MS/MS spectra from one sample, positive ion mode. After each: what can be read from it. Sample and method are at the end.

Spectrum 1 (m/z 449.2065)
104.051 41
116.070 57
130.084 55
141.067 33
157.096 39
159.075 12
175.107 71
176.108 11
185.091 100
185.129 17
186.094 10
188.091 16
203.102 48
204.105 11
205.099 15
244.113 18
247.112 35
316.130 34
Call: [M+H]+ of C18H32N4O7S; a weak lead is CSCCC(NC(=O)C(NC(=O)C(N)C(C)O)C(C)O)C(=O)N1CCCC1C(=O)O or something close to it. Likely class: Carboxylic acids and derivatives. Observed at 2.0 min.
Candidates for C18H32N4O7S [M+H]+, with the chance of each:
  CSCCC(NC(=O)C(NC(=O)C(N)C(C)O)C(C)O)C(=O)N1CCCC1C(=O)O 0.57
  something else 0.43
Assigned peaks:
  316.130 C13H22N3O4S+
  203.102 C8H15N2O4+
  188.091 C8H14NO4+
  185.129 C9H17N2O2+
  185.091 C8H13N2O3+
  175.107 C7H15N2O3+
  159.075 C6H11N2O3+
  157.096 C7H13N2O2+
  116.070 C5H10NO2+
  104.051 C4H10NS+

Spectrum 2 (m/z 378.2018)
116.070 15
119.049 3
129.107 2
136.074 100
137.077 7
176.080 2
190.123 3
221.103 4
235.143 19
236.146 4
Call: Likely Tyr-Val-Pro, CC(C)C(NC(=O)C(N)Cc1ccc(O)cc1)C(=O)N1CCCC1C(=O)O or a close isomer (C19H27N3O5, [M+H]+). Observed at 2.0 min.
Candidates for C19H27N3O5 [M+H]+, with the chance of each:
  Tyr-Val-Pro, CC(C)C(NC(=O)C(N)Cc1ccc(O)cc1)C(=O)N1CCCC1C(=O)O 0.79
  something else 0.21
Assigned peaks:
  235.143 C13H19N2O2+
  136.074 C8H10NO+
  116.070 C5H10NO2+

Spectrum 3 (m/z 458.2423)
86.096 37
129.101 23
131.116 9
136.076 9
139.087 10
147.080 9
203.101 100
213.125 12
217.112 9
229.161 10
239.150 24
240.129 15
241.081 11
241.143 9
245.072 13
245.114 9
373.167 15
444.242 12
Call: By mass alone: 139.087 C7H11N2O+, 136.076 C8H10NO+, 86.096 C5H12N+. Possible markers: 86.096 (leucine or isoleucine immonium). Observed at 2.0 min.

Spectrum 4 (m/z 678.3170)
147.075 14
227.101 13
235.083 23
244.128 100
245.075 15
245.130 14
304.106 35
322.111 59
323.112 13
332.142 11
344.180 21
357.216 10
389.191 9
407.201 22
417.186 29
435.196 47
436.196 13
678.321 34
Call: Tentative composition C29H44N9O10+. Observed at 2.0 min.
Assigned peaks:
  678.321 C29H44N9O10+ precursor
  147.075 C5H11N2O3+

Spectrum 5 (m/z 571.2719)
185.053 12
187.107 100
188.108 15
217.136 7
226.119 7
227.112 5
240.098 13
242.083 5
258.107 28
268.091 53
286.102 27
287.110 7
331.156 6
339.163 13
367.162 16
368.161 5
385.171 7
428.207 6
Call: Likely formula C24H38N6O10 ([M+H]+, ion C24H39N6O10+). Observed at 2.1 min.
Assigned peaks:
  286.102 C11H16N3O6+
  268.091 C11H14N3O5+
  258.107 C10H16N3O5+
  240.098 C10H14N3O4+
  226.119 C10H16N3O3+
  188.108 C12H14NO+
  187.107 C8H15N2O3+

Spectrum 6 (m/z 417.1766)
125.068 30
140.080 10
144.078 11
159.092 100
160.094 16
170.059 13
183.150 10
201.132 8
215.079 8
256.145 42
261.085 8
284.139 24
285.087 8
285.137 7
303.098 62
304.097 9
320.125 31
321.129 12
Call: Likely O=C(O)CC(NC(=O)C(Cc1c[nH]c2ccccc12)NC(=O)C1CCCN1)C(=O)O or a close isomer (C20H24N4O6, [M+H]+). Observed at 2.1 min.
Candidates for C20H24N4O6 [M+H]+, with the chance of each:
  O=C(O)CC(NC(=O)C(Cc1c[nH]c2ccccc12)NC(=O)C1CCCN1)C(=O)O 0.72
  something else 0.28
Assigned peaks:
  304.097 C19H14NO3+
  303.098 C15H15N2O5+
  285.087 C15H13N2O4+
  284.139 C16H18N3O2+
  261.085 C13H13N2O4+
  215.079 C12H11N2O2+
  183.150 C10H19N2O+
  170.059 C11H8NO+
  159.092 C10H11N2+
  140.080 C6H10N3O+

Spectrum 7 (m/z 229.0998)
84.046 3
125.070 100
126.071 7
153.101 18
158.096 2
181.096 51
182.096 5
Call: [M+H]+ of C10H16N2O2S; a weak lead is cyclo(methionylpropyl), CSCCC1NC(=O)C2CCCN2C1=O or something close to it. Observed at 2.2 min.
Candidates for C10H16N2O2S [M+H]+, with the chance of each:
  cyclo(methionylpropyl), CSCCC1NC(=O)C2CCCN2C1=O 0.57
  something else 0.43
Assigned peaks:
  181.096 C9H13N2O2+
  153.101 C8H13N2O+
  125.070 C6H9N2O+

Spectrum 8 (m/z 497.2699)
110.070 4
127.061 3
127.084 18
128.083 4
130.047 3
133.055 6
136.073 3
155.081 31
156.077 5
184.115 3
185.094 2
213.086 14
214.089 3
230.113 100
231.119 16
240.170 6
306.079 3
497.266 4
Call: [M+H]+ of C22H36N6O7; a weak lead is CCC(C)C(NC(=O)C1CCCN1C(=O)CN)C(=O)N1CCCC1C(=O)NC(CC(N)=O)C(=O)O or something close to it. Observed at 2.3 min.
Candidates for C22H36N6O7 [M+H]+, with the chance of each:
  CCC(C)C(NC(=O)C1CCCN1C(=O)CN)C(=O)N1CCCC1C(=O)NC(CC(N)=O)C(=O)O 0.30
  CC(C)CC(NC(=O)C1CCCN1C(=O)CN)C(=O)N1CCCC1C(=O)NC(CC(N)=O)C(=O)O (in silico) 0.10
  something else 0.60
Assigned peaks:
  497.266 C22H37N6O7+ precursor
  240.170 C12H22N3O2+
  230.113 C9H16N3O4+
  156.077 C6H10N3O2+
  155.081 C7H11N2O2+

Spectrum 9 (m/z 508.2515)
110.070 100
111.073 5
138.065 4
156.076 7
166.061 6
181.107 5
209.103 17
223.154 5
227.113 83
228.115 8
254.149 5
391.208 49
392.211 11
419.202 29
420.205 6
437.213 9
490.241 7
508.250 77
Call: Likely formula C22H33N7O7 ([M+H]+, ion C22H34N7O7+). Likely class: Polypeptides. Observed at 2.3 min.
Candidates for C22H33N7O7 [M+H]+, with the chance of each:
  CC(C)CC(NC(=O)CNC(=O)C1CCC(=O)N1)C(=O)NC(Cc1cnc[nH]1)C(=O)NC(C)C(=O)O (in silico) 0.12
  CCC(C)C(NC(=O)CNC(=O)C1CCC(=O)N1)C(=O)NC(Cc1cnc[nH]1)C(=O)NC(C)C(=O)O (in silico) 0.07
  something else 0.81
Assigned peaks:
  508.250 C22H34N7O7+ precursor
  490.241 C22H32N7O6+
  437.213 C19H29N6O6+
  419.202 C19H27N6O5+
  391.208 C18H27N6O4+
  254.149 C12H20N3O3+
  209.103 C9H13N4O2+
  166.061 C7H8N3O2+
  156.076 C6H10N3O2+
  110.070 C5H8N3+

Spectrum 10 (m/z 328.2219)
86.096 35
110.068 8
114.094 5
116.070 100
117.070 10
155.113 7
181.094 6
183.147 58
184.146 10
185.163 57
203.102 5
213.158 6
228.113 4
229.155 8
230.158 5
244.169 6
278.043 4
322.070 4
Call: [M+H]+ of C16H29N3O4; a weak lead is Ile-Val-Pro, CCC(C)C(N)C(=O)NC(C(=O)N1CCCC1C(=O)O)C(C)C or something close to it. Likely class: Carboxylic acids and derivatives. Observed at 2.4 min.
Candidates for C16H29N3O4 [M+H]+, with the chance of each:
  Val-Leu-Pro, CC(C)CC(NC(=O)C(N)C(C)C)C(=O)N1CCCC1C(=O)O 0.29
  Val-Ile-Pro, CCC(C)C(NC(=O)C(N)C(C)C)C(=O)N1CCCC1C(=O)O 0.15
  Ile-Val-Pro, CCC(C)C(N)C(=O)NC(C(=O)N1CCCC1C(=O)O)C(C)C 0.03
  Leu-Val-Pro, CC(C)CC(N)C(=O)NC(C(=O)N1CCCC1C(=O)O)C(C)C 0.03
  something else 0.50
Assigned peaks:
  229.155 C11H21N2O3+
  213.158 C11H21N2O2+
  203.102 C8H15N2O4+
  185.163 C10H21N2O+
  183.147 C10H19N2O+
  116.070 C5H10NO2+
  86.096 C5H12N+

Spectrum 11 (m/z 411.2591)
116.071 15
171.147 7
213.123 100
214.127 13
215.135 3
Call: Likely CC(C)C(N)C(=O)NC(C(=O)N1CCCC1C(=O)N1CCCC1C(=O)O)C(C)C or a close isomer (C20H34N4O5, [M+H]+). Observed at 2.4 min.
Candidates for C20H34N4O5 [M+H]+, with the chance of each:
  CC(C)C(N)C(=O)NC(C(=O)N1CCCC1C(=O)N1CCCC1C(=O)O)C(C)C 0.78
  something else 0.22
Assigned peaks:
  213.123 C10H17N2O3+
  171.147 C9H19N2O+
  116.071 C5H10NO2+

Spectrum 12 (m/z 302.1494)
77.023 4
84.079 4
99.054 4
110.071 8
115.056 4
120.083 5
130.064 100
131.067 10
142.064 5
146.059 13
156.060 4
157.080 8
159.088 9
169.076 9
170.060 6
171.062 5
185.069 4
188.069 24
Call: Tentative composition C16H20N3O3+. Likely class: Carboxylic acids and derivatives. Observed at 2.4 min.
Candidates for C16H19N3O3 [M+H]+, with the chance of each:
  prolyltryptophan, O=C(O)C(Cc1c[nH]c2ccccc12)NC(=O)C1CCCN1 0.10
  something else 0.90
Assigned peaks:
  188.069 C11H10NO2+
  185.069 C11H9N2O+
  170.060 C11H8NO+
  169.076 C11H9N2+
  146.059 C9H8NO+
  142.064 C10H8N+
  130.064 C9H8N+
  110.071 C5H8N3+
  99.054 C4H7N2O+
  84.079 C5H10N+
  77.023 C2H5O3+

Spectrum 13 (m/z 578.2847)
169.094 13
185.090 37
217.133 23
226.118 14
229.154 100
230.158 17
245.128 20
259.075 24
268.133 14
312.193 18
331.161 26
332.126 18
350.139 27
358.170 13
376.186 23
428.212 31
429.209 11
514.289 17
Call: Likely formula C24H43N5O9S ([M+H]+, ion C24H44N5O9S+). A better scan would help confirm this. Observed at 2.4 min.
Assigned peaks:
  358.170 C14H24N5O6+
  332.126 C13H22N3O5S+
  245.128 C14H17N2O2+
  229.154 C11H21N2O3+
  226.118 C10H16N3O3+
  217.133 C13H17N2O+

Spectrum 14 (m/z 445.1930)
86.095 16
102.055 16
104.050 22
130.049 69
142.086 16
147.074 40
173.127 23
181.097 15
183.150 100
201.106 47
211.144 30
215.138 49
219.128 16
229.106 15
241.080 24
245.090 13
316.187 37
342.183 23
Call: By mass alone: 147.074 C5H11N2O3+, 102.055 C4H8NO2+, 86.095 C5H12N+. Possible markers: 86.095 (leucine or isoleucine immonium). Observed at 2.4 min.

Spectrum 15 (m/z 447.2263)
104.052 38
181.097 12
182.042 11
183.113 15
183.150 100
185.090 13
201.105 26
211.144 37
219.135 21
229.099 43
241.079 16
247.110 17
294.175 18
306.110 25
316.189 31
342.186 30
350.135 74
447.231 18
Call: Likely formula C19H34N4O6S ([M+H]+, ion C19H35N4O6S+). Observed at 2.4 min.
Assigned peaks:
  350.135 C13H24N3O6S+
  306.110 C11H20N3O5S+
  247.110 C10H19N2O3S+
  219.135 C9H19N2O4+
  211.144 C11H19N2O2+
  201.105 C9H17N2OS+
  185.090 C8H13N2O3+
  183.150 C10H19N2O+
  183.113 C9H15N2O2+
  181.097 C9H13N2O2+
  104.052 C4H10NS+

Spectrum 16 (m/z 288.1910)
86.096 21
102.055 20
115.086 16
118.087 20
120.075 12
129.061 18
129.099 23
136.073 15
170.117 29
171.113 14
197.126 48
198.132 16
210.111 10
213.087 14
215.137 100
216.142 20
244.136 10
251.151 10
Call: Precursor loses C3H9NO2 to 197.126. By mass alone: 118.087 C5H12NO2+, 115.086 C5H11N2O+, 102.055 C4H8NO2+, 86.096 C5H12N+. Possible markers: 86.096 (leucine or isoleucine immonium). Formula candidates: C13H26N3O4+ (score 0.21, explains 62%). Observed at 2.6 min.

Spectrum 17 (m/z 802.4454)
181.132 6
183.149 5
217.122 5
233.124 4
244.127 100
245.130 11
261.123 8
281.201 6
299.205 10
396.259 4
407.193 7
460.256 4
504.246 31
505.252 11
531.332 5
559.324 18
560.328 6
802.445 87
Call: [M+H]+ of C38H59N9O10; a weak lead is CC(NC(=O)C(N)CCCCN)C(=O)NC(C(=O)N1CCCC1C(=O)NC(Cc1ccc(O)cc1)C(=O)N1CCCC1C(=O)NC(CCC(N)=O)C(=O)O)C(C)C or something close to it. Likely class: Carboxylic acids and derivatives. Observed at 2.6 min.
Candidates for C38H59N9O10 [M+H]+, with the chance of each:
  CC(NC(=O)C(N)CCCCN)C(=O)NC(C(=O)N1CCCC1C(=O)NC(Cc1ccc(O)cc1)C(=O)N1CCCC1C(=O)NC(CCC(N)=O)C(=O)O)C(C)C 0.51
  CC(N)C(=O)NC(CCCCN)C(=O)NC(C(=O)N1CCCC1C(=O)NC(Cc1ccc(O)cc1)C(=O)N1CCCC1C(=O)NC(CCC(N)=O)C(=O)O)C(C)C (in silico) 0.04
  something else 0.45
Assigned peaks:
  802.445 C38H60N9O10+ precursor
  299.205 C14H27N4O3+
  261.123 C14H17N2O3+
  217.122 C14H17O2+
  183.149 C10H19N2O+
  181.132 C10H17N2O+

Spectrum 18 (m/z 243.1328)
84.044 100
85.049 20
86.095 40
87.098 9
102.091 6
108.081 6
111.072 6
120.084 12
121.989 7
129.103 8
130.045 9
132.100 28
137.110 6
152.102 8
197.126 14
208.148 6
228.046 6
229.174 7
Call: Likely formula C11H18N2O4 ([M+H]+, ion C11H19N2O4+). Likely class: Carboxylic acids and derivatives. A better scan would help confirm this. Observed at 2.7 min.
Candidates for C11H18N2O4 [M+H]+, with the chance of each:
  Pyroglutamylleucine, CC(C)CC(NC(=O)C1CCC(=O)N1)C(=O)O 0.15
  something else 0.85
Assigned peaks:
  197.126 C10H17N2O2+
  132.100 C6H14NO2+
  108.081 C7H10N+
  102.091 C5H12NO+
  86.095 C5H12N+
  84.044 C4H6NO+

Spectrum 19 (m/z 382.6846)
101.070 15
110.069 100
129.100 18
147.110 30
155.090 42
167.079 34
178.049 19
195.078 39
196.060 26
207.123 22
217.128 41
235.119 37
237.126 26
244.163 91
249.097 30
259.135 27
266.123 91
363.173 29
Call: By mass alone: 101.070 C4H9N2O+. Observed at 2.7 min.

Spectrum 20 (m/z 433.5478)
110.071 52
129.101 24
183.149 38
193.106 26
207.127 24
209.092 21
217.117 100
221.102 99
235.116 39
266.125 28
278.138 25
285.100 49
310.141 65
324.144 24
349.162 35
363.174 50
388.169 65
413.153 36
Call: No confident match or formula. Observed at 2.7 min.

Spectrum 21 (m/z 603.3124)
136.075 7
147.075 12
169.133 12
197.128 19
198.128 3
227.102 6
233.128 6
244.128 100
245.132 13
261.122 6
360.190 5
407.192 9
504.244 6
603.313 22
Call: Likely CC(C)C(N)C(=O)N1CCCC1C(=O)NC(Cc1ccc(O)cc1)C(=O)N1CCCC1C(=O)NC(CCC(N)=O)C(=O)O or a close isomer (C29H42N6O8, [M+H]+). Likely class: Polypeptides. Observed at 2.8 min.
Candidates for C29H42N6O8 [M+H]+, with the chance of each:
  CC(C)C(N)C(=O)N1CCCC1C(=O)NC(Cc1ccc(O)cc1)C(=O)N1CCCC1C(=O)NC(CCC(N)=O)C(=O)O 0.78
  something else 0.22
Assigned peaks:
  603.313 C29H43N6O8+ precursor
  504.244 C24H34N5O7+
  360.190 C19H26N3O4+
  261.122 C14H17N2O3+
  244.128 C10H18N3O4+
  233.128 C13H17N2O2+
  197.128 C10H17N2O2+
  169.133 C9H17N2O+
  147.075 C5H11N2O3+
  136.075 C8H10NO+

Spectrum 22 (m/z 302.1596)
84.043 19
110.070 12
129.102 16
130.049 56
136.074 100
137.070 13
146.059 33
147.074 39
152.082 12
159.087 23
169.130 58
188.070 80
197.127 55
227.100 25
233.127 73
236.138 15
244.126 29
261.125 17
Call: By mass alone: 130.049 C5H8NO3+. Observed at 2.8 min.

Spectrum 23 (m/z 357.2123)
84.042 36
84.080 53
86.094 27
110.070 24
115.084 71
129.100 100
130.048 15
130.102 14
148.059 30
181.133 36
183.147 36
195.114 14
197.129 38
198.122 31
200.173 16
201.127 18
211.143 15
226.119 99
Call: Tentative composition C16H29N4O5+. Observed at 2.8 min.
Assigned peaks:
  211.143 C11H19N2O2+
  201.127 C14H17O+
  200.173 C10H22N3O+
  198.122 C9H16N3O2+
  197.129 C10H17N2O2+
  183.147 C10H19N2O+
  181.133 C10H17N2O+
  148.059 C5H10NO4+
  130.048 C5H8NO3+
  110.070 C5H8N3+
  84.080 C5H10N+

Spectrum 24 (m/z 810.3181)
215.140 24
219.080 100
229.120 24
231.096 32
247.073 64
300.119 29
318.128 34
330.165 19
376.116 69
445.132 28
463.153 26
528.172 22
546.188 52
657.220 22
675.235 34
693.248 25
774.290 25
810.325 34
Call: Tentative composition C31H52N7O16S+. Observed at 2.9 min.
Candidates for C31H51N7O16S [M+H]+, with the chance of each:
  CSCCC(NC(=O)C(N)CC(=O)O)C(=O)NC(CCC(=O)O)C(=O)NC(CO)C(=O)NC(C(=O)NC(CCC(=O)O)C(=O)NC(C(=O)O)C(C)C)C(C)O (in silico) 0.12
  something else 0.88
Assigned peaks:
  774.290 C31H48N7O14S+

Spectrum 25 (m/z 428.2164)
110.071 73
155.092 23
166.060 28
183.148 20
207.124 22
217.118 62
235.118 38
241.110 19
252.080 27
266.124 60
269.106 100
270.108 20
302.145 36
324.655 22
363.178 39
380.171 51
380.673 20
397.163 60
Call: Unassigned. Observed at 2.9 min.

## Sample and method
Organism or sample type: Staphylococcus aureus
Acquired on: impact
Study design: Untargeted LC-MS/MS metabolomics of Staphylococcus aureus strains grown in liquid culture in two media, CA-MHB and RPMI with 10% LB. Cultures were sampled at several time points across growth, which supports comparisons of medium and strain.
Medium: RPMI + 10% LB
Method: positive polarity, MS2
Strain: LAC
Time: 1.5 h
Data set: U01 Untargeted tandem-MS-based metabolomics of multiple Staphylococcus aureus strains
Accession: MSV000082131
